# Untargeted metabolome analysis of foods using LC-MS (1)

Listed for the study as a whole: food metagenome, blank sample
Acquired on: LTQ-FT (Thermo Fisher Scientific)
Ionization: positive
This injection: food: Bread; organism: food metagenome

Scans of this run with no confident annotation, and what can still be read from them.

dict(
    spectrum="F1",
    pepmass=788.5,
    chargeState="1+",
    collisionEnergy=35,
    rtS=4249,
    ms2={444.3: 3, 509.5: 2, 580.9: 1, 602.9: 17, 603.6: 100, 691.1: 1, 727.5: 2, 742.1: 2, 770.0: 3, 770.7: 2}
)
Ion formula C42H79NO10P+; adduct and structure open. This scan alone may not settle the call.

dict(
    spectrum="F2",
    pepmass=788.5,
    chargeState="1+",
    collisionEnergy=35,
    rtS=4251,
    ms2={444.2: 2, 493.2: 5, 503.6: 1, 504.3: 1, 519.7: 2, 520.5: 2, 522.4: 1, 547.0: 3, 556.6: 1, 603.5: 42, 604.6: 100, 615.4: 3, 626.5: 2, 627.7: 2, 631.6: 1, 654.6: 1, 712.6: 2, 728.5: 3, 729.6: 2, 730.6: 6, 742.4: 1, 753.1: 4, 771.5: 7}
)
C42H79NO10P+; most likely C42H78NO10P as [M+H]+. No structure assigned. Class: Glycerophospholipids. This scan alone may not settle the call.

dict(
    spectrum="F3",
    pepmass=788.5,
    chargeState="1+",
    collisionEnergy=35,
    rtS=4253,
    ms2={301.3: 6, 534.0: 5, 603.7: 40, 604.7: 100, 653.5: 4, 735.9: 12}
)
Ion formula C42H79NO10P+; adduct and structure open. This scan alone may not settle the call.

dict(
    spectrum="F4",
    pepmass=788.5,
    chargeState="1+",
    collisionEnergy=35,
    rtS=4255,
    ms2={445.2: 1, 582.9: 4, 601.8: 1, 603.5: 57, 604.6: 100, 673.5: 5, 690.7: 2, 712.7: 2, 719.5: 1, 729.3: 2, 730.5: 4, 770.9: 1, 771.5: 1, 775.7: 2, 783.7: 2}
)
C42H79NO10P+; most likely C42H78NO10P as [M+H]+. No structure assigned. Class: Glycerophospholipids. This scan alone may not settle the call.

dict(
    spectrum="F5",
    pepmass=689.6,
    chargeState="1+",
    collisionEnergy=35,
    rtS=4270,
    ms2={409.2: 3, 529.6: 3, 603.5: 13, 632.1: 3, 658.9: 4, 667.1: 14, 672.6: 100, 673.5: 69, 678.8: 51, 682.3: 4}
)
Reads as inorganic or metal-containing ion.

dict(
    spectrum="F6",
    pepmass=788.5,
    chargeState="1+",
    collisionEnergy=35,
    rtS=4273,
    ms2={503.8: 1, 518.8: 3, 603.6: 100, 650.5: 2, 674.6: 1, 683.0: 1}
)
Ion formula probably C42H79NO10P+. This scan alone may not settle the call.

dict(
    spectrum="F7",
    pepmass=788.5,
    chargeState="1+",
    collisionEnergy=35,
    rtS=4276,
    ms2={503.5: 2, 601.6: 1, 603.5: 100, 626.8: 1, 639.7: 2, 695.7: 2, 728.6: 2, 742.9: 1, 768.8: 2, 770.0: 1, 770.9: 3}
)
Ion formula probably C42H79NO10P+.

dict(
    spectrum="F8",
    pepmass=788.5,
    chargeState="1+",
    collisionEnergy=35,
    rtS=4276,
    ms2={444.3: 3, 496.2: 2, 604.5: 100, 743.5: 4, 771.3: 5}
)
C42H79NO10P+; most likely C42H78NO10P as [M+H]+. No structure assigned. This scan alone may not settle the call.

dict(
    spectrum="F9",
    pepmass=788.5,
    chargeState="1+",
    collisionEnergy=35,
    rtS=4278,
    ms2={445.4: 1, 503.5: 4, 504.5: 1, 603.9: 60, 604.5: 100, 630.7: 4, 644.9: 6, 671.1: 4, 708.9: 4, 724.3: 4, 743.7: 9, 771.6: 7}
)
Ion formula probably C42H79NO10P+.

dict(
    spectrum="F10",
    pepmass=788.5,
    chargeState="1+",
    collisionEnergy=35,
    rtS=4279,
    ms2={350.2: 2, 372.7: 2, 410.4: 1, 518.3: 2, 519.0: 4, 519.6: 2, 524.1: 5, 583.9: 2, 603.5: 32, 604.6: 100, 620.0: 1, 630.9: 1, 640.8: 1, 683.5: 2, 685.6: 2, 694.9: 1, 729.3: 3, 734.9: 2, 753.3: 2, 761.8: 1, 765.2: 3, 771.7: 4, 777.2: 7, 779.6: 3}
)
Ion formula probably C42H79NO10P+. This scan alone may not settle the call.

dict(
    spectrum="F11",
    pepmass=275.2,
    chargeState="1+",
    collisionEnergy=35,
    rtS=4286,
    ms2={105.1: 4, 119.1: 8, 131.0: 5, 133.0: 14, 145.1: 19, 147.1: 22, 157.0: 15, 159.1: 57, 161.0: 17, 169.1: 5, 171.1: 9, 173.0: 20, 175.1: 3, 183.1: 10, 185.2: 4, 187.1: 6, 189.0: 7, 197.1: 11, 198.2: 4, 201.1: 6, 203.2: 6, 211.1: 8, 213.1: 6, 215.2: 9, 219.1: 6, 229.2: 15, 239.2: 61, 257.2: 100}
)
Ion formula probably C18H27O2+. The call may need more than this one scan.

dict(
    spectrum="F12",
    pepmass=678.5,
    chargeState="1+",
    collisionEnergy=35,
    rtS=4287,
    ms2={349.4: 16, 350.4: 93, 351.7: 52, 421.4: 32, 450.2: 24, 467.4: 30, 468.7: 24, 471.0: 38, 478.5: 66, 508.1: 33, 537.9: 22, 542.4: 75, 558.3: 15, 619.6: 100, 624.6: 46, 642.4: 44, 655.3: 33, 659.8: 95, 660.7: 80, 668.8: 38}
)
Ion formula probably C36H73NO8P+.

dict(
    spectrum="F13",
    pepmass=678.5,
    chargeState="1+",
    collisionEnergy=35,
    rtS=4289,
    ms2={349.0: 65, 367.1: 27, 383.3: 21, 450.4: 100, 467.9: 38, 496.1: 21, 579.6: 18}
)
Ion formula probably C36H73NO8P+.

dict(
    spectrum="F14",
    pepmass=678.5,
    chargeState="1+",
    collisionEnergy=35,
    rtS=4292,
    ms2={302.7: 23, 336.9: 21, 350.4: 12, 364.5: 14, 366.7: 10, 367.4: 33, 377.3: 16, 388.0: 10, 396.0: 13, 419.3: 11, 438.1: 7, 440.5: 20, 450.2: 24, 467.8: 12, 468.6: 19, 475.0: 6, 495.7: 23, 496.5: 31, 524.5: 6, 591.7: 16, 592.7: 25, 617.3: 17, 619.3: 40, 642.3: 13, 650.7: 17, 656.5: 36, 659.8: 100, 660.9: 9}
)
Ion formula probably C36H73NO8P+. This scan alone may not settle the call.

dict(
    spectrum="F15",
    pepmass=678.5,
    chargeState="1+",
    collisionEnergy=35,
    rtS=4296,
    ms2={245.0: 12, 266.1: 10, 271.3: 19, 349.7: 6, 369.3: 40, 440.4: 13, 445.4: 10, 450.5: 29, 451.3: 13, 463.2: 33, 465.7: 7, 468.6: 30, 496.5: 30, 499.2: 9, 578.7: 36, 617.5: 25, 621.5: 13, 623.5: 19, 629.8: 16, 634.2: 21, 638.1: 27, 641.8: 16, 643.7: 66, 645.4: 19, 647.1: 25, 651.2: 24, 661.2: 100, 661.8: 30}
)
Ion formula probably C36H73NO8P+. This scan alone may not settle the call.

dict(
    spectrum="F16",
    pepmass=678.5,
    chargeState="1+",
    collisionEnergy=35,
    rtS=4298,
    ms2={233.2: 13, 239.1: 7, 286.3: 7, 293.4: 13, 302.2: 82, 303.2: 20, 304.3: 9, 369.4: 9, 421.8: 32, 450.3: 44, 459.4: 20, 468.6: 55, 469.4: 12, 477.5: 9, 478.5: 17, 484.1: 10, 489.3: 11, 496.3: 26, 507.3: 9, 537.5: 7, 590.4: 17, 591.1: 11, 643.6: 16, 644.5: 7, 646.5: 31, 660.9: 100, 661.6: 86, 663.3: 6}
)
Ion formula probably C36H73NO8P+. This scan alone may not settle the call.

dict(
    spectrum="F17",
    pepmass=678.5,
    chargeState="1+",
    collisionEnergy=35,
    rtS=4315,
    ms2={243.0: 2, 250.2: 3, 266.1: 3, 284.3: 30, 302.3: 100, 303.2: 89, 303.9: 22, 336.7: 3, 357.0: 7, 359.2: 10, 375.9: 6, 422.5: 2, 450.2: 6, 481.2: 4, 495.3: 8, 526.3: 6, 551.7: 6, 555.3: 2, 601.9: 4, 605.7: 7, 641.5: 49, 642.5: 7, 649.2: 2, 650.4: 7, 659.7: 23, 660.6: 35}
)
Ion formula probably C36H73NO8P+.

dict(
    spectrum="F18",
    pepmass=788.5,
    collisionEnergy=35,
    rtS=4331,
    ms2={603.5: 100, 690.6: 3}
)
Ion formula probably C42H79NO10P+.

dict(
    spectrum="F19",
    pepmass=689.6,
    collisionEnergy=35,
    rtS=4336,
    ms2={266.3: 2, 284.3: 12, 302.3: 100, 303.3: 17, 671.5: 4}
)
Tentatively the lipid PE-Cer 36:1;O2 (C38H77N2O6P, [M+H]+). The spectrum may be mixed.
